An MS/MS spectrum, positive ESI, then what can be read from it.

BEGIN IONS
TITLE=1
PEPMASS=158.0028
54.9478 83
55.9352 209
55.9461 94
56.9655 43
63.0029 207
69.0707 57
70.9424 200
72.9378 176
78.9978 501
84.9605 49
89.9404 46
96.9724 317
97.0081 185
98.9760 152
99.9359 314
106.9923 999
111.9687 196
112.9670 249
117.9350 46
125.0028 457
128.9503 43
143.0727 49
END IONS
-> Reads as inorganic or metal-containing ion. The spectrum may be mixed. RT 2.4 min. Collision energy 30.

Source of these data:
Instrument: Thermo Q Exactive Orbitrap
Run type: pooled QC
Method: positive mode, reversed phase
This injection: chromatography: Reversed phase; Acquity UPLC HSS T3 (150 x 2.1mm,1.8um); material: Cultured cells
Project: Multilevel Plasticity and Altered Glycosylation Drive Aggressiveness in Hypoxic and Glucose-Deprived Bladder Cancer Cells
